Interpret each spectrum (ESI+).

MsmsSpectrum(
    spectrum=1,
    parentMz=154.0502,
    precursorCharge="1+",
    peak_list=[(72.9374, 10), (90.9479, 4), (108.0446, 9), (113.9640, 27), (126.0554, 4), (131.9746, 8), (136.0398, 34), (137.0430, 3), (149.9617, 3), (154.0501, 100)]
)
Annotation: Likely formula C7H7NO3 ([M+H]+, ion C7H8NO3+). RT 110 s.

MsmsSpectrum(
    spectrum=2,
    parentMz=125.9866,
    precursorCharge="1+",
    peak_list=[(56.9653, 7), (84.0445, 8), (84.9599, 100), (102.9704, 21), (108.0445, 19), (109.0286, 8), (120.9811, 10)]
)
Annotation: Probably not a sample metabolite as such: calcium adduct ion, CaC3H4NO2+. RT 111 s.

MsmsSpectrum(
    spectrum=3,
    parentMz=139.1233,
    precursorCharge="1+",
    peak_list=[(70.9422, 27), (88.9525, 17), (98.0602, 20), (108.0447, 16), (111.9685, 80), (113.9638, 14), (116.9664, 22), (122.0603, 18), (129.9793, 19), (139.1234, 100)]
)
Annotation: Tentative composition C8H15N2+. The call may need more than this one scan. Much of the strong signal is not assigned to this ion. RT 112 s.

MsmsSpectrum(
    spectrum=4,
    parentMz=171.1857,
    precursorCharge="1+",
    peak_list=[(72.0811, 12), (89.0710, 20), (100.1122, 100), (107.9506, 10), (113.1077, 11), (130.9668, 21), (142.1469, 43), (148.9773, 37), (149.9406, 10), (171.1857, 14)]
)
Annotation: Likely formula C10H22N2 ([M+H]+, ion C10H23N2+). RT 114 s.
Peak assignments: 171.1857: C10H23N2+ precursor; 113.1077: C6H13N2+ (loss of C4H10); 100.1122: C6H14N+ (loss of C4H9N); 72.0811: C4H10N+ (loss of C6H13N)
Chance of each structure for C10H22N2 [M+H]+: N,N,N',N'-tetraethylethene-1,2-diamine, CCN(C=CN(CC)CC)CC 17%; not listed 83%

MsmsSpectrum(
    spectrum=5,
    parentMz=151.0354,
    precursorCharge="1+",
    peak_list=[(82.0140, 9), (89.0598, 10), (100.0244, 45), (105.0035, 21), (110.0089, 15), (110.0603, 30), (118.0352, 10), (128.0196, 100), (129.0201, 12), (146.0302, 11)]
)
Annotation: Probably not a sample metabolite as such: magnesium adduct ion, MgC5H7N2O2+. A better scan would help confirm this. RT 121 s.

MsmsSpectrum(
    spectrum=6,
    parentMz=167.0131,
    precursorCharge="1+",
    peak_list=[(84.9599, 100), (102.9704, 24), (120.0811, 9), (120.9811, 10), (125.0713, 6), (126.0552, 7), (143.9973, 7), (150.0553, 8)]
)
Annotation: Probably not a sample metabolite as such: calcium adduct ion, CaC5H7N2O2+. RT 124 s.

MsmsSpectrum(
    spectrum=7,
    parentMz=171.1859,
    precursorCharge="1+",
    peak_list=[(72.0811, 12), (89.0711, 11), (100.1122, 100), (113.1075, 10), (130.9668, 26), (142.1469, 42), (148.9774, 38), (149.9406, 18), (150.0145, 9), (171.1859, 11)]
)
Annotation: Likely formula C10H22N2 ([M+H]+, ion C10H23N2+). RT 125 s.
Peak assignments: 171.1859: C10H23N2+ precursor; 113.1075: C6H13N2+ (loss of C4H10); 100.1122: C6H14N+ (loss of C4H9N); 72.0811: C4H10N+ (loss of C6H13N)
Chance of each structure for C10H22N2 [M+H]+: N,N,N',N'-tetraethylethene-1,2-diamine, CCN(C=CN(CC)CC)CC 17%; not listed 83%

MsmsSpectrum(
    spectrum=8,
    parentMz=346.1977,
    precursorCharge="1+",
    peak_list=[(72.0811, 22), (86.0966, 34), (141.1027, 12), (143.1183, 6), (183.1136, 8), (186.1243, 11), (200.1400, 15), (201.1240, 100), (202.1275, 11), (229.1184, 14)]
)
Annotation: Tentatively Asp-Leu-Val, CC(C)CC(NC(=O)C(N)CC(=O)O)C(=O)NC(C(=O)O)C(C)C or a related isomer (C15H27N3O6, [M+H]+). RT 125 s.
Peak assignments: 229.1184: C10H17N2O4+; 201.1240: C9H17N2O3+; 200.1400: C9H18N3O2+; 186.1243: C8H16N3O2+; 183.1136: C9H15N2O2+; 143.1183: C7H15N2O+; 141.1027: C7H13N2O+; 86.0966: C5H12N+; 72.0811: C4H10N+
Chance of each structure for C15H27N3O6 [M+H]+: Asp-Leu-Val, CC(C)CC(NC(=O)C(N)CC(=O)O)C(=O)NC(C(=O)O)C(C)C 8%; Asp-Ile-Val, CCC(C)C(NC(=O)C(N)CC(=O)O)C(=O)NC(C(=O)O)C(C)C 7%; not listed 85%

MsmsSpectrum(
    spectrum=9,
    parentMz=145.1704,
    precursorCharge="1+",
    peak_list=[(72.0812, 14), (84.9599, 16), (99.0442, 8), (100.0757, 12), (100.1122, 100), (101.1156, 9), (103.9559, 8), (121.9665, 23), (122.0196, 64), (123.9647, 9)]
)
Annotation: Likely formula C8H20N2 ([M+H]+, ion C8H21N2+). RT 127 s.

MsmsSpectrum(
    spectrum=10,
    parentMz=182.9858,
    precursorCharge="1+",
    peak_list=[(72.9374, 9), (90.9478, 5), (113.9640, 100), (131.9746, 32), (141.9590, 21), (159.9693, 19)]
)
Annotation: Likely inorganic or metal-containing ion. RT 128 s.

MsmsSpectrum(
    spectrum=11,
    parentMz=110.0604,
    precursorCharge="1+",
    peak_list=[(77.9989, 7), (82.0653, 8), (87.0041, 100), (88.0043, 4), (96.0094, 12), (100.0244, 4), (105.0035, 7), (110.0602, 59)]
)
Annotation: Ion formula C6H8NO+; adduct and structure open. A better scan would help confirm this. Much of the strong signal is not assigned to this ion. RT 131 s.

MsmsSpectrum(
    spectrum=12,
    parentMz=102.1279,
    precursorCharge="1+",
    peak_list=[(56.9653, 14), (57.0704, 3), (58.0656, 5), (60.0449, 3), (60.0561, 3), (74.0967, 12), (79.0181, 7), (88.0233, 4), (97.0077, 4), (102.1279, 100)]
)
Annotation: Tentative composition C6H16N+. RT 132 s.

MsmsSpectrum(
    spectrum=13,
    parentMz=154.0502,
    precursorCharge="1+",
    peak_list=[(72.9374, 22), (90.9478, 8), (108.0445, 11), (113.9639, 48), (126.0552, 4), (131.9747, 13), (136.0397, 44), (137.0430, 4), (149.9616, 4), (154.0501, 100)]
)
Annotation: Ion formula C7H8NO3+; adduct and structure open. May be an in-source fragment. RT 133 s.

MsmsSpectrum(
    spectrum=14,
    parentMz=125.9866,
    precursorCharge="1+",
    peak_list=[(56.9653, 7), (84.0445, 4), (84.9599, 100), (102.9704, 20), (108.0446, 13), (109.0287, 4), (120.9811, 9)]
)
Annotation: Probably not a sample metabolite as such: calcium adduct ion, CaC3H4NO2+. RT 133 s.

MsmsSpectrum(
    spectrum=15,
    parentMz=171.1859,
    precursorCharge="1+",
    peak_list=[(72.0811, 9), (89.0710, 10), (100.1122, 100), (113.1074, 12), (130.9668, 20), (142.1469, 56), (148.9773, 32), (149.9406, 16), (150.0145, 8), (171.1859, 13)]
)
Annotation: Likely formula C10H22N2 ([M+H]+, ion C10H23N2+). RT 136 s.
Peak assignments: 171.1859: C10H23N2+ precursor; 113.1074: C6H13N2+ (loss of C4H10); 100.1122: C6H14N+ (loss of C4H9N); 72.0811: C4H10N+ (loss of C6H13N)
Chance of each structure for C10H22N2 [M+H]+: N,N,N',N'-tetraethylethene-1,2-diamine, CCN(C=CN(CC)CC)CC 17%; not listed 83%

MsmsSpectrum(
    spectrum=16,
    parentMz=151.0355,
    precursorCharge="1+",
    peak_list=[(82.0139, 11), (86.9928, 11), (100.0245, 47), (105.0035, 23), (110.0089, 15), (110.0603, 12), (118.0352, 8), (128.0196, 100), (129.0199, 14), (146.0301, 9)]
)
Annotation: Probably not a sample metabolite as such: magnesium adduct ion, MgC5H7N2O2+. RT 143 s.

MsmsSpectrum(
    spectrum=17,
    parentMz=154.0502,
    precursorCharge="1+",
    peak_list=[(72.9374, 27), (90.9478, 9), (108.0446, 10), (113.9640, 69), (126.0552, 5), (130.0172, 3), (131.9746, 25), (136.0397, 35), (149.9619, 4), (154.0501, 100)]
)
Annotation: Likely formula C7H7NO3 ([M+H]+, ion C7H8NO3+). RT 144 s.

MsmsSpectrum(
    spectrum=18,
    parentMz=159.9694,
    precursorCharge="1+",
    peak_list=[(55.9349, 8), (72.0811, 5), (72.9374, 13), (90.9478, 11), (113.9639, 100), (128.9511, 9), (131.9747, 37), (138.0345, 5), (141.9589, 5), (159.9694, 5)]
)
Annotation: Likely inorganic or metal-containing ion. RT 144 s.

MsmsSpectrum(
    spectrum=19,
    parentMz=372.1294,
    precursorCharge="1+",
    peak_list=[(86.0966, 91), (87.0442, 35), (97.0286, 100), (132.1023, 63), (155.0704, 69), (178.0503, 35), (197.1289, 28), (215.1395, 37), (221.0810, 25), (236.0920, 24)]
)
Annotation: Tentative composition C16H22NO9+. RT 145 s.
Peak assignments: 236.0920: C12H14NO4+; 221.0810: C12H13O4+; 178.0503: C9H8NO3+; 155.0704: C8H11O3+; 132.1023: C6H14NO2+; 97.0286: C5H5O2+; 87.0442: C4H7O2+; 86.0966: C5H12N+

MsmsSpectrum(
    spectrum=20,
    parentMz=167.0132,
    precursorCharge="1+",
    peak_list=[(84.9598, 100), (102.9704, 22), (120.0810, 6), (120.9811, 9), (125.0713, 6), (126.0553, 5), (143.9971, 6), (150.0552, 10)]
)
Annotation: Likely inorganic or metal-containing ion. RT 147 s.

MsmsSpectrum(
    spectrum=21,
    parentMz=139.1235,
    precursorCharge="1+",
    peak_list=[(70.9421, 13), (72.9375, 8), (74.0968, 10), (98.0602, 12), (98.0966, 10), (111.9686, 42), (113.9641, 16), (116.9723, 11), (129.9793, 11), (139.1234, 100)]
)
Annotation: Tentative composition C8H15N2+. The call may need more than this one scan. RT 149 s.

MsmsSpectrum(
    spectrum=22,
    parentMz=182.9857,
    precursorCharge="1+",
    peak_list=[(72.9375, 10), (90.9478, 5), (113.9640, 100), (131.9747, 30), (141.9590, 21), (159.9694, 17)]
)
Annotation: Likely inorganic or metal-containing ion. RT 150 s.

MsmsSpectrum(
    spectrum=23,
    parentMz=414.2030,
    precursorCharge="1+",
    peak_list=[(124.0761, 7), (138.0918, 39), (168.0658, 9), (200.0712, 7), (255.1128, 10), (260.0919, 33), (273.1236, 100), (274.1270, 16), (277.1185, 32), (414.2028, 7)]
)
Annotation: Tentative composition C22H28N3O5+. Another ion of the same compound would help confirm this. RT 152 s.
Peak assignments: 414.2028: C22H28N3O5+ precursor; 277.1185: C14H17N2O4+; 273.1236: C15H17N2O3+; 260.0919: C14H14NO4+; 255.1128: C15H15N2O2+; 200.0712: C12H10NO2+; 168.0658: C8H10NO3+; 138.0918: C8H12NO+; 124.0761: C7H10NO+

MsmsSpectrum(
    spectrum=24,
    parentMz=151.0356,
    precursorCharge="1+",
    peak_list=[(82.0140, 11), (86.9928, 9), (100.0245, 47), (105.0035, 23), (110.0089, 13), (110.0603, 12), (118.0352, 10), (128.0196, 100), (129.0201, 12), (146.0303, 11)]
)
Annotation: Probably not a sample metabolite as such: magnesium adduct ion, MgC5H7N2O2+. RT 153 s.

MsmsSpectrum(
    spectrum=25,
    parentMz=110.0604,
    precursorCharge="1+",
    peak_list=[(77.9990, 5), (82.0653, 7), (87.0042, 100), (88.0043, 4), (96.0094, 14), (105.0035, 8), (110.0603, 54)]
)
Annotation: Ion formula C6H8NO+; adduct and structure open. A better scan would help confirm this. Much of the strong signal is not assigned to this ion. RT 154 s.

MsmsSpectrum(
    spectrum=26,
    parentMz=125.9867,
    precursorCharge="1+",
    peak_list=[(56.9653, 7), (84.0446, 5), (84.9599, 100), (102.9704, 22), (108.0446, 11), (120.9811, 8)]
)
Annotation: Probably not a sample metabolite as such: calcium adduct ion, CaC3H4NO2+. RT 156 s.

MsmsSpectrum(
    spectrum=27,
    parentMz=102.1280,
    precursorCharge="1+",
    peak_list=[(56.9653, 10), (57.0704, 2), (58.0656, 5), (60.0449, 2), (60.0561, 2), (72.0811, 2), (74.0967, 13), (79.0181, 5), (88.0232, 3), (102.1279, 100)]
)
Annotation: Tentatively Triethylamine, CCN(CC)CC (C6H15N, [M+H]+). Likely class: Organonitrogen compounds. RT 157 s.
Peak assignments: 102.1279: C6H16N+ precursor; 74.0967: C4H12N+ (loss of C2H4); 72.0811: C4H10N+ (loss of C2H6); 58.0656: C3H8N+ (loss of C3H8); 57.0704: C4H9+ (loss of C2H7N)
Chance of each structure for C6H15N [M+H]+: Triethylamine, CCN(CC)CC 51%; not listed 49%

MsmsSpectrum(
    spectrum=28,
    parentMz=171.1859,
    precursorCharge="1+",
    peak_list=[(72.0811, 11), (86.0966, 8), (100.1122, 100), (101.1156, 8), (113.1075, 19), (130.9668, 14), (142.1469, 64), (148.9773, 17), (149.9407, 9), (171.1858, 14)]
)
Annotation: Likely formula C10H22N2 ([M+H]+, ion C10H23N2+). RT 158 s.
Peak assignments: 171.1858: C10H23N2+ precursor; 113.1075: C6H13N2+ (loss of C4H10); 100.1122: C6H14N+ (loss of C4H9N); 86.0966: C5H12N+ (loss of C5H11N); 72.0811: C4H10N+ (loss of C6H13N)
Chance of each structure for C10H22N2 [M+H]+: N,N,N',N'-tetraethylethene-1,2-diamine, CCN(C=CN(CC)CC)CC 17%; not listed 83%

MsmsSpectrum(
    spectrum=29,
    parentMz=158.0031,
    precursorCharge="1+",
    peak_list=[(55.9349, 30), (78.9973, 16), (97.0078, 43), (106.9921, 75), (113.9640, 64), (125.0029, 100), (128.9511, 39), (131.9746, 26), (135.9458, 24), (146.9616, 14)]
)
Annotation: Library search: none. No formula scored well. RT 158 s.

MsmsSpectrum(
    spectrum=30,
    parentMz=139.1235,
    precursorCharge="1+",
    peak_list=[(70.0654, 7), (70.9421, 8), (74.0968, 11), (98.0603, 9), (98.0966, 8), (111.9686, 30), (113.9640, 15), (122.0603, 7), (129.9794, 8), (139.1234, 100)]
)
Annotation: Tentative composition C8H15N2+. The call may need more than this one scan. RT 161 s.

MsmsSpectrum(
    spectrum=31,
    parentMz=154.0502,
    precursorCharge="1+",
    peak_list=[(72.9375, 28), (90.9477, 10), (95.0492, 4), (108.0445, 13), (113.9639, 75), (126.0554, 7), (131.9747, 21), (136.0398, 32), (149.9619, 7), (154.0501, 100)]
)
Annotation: Likely formula C7H7NO3 ([M+H]+, ion C7H8NO3+). RT 165 s.

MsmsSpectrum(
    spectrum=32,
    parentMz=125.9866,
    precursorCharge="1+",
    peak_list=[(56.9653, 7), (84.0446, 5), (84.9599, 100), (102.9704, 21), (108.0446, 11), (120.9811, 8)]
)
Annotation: Probably not a sample metabolite as such: calcium adduct ion, CaC3H4NO2+. RT 167 s.

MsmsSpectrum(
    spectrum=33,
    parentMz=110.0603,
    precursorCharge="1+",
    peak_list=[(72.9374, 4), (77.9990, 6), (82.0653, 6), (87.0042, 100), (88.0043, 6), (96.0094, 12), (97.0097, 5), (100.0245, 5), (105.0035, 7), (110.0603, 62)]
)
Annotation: Tentative composition C6H8NO+. May be an in-source fragment. Much of the strong signal is not assigned to this ion. RT 168 s.

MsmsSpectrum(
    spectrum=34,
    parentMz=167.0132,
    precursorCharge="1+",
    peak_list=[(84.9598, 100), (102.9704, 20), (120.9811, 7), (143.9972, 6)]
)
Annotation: Likely inorganic or metal-containing ion. RT 170 s.

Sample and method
Species: Homo sapiens
MS platform: Q Exactive
Preparation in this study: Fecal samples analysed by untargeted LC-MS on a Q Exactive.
Material: feces
Clinical group: inflammatory bowel disease
Title: IBD Stool Samples Metabolomics
